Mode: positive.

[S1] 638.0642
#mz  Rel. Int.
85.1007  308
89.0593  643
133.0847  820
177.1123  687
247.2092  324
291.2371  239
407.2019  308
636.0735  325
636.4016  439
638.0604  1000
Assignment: Fragments with one fitting formula: 89.0593 C4H9O2+, 85.1007 C6H13+. Possible markers: 89.0593 (polyethylene glycol unit). Formula: undetermined. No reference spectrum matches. Retention 6.1 min.

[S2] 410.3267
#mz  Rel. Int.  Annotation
86.0620  32
104.0709  27
112.0759  143  C6H10NO+
132.0653  184  C5H10NO3+
158.0812  1000  C7H12NO3+
159.0853  97
160.0933  36
175.1423  28
369.0281  23
410.3248  148  C24H44NO4+ (precursor)
Assignment: Best ion formula, uncertain: C24H44NO4+. This scan alone may not settle the call. Estimated probability 0.64. Retention 6.1 min.

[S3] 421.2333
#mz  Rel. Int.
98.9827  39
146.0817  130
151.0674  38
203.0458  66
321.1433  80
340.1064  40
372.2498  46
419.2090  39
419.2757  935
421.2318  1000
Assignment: Best ion formula, uncertain: C18H39NaO7P+. This scan alone may not settle the call. Retention 6.1 min.

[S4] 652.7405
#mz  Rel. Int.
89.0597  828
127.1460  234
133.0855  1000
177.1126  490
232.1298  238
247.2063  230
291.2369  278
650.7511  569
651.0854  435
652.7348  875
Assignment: Fragments with one fitting formula: 89.0597 C4H9O2+. Possible markers: 89.0597 (polyethylene glycol unit). Formula: undetermined. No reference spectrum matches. Retention 6.1 min.

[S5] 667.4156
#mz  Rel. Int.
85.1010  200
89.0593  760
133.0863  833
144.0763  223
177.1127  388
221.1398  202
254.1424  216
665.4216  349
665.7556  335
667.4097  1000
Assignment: Fragments with one fitting formula: 133.0863 C6H13O3+, 89.0593 C4H9O2+, 85.1010 C6H13+. Possible markers: 133.0863 (polyethylene glycol unit), 89.0593 (polyethylene glycol unit). Formula: undetermined. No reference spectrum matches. Retention 6.1 min.

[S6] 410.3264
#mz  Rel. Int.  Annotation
86.0593  28
112.0747  132  C6H10NO+
132.0652  187  C5H10NO3+
158.0816  1000  C7H12NO3+
159.0832  61
410.3291  152  C24H44NO4+ (precursor)
Assignment: Best ion formula, uncertain: C24H44NO4+. This scan alone may not settle the call. Estimated probability 0.65. Retention 6.1 min.

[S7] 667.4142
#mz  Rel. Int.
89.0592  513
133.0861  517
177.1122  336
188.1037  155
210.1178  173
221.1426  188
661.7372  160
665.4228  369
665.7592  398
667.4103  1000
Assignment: Fragments with one fitting formula: 133.0861 C6H13O3+, 89.0592 C4H9O2+. Possible markers: 133.0861 (polyethylene glycol unit), 89.0592 (polyethylene glycol unit). Formula: undetermined. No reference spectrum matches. Retention 6.1 min.

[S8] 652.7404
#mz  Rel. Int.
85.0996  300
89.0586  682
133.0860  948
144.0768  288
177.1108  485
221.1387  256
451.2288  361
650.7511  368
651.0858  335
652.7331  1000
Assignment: Fragments with one fitting formula: 133.0860 C6H13O3+, 89.0586 C4H9O2+. Possible markers: 133.0860 (polyethylene glycol unit), 89.0586 (polyethylene glycol unit). Formula: undetermined. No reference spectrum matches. Retention 6.1 min.

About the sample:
Species: Homo sapiens
Mass spectrometer: maXis
Study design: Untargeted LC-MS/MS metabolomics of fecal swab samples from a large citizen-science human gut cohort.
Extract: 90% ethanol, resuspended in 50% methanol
Material: feces
Clinical group: unhealthy (not otherwise specified)
Data set: AmericanGut3K dataset
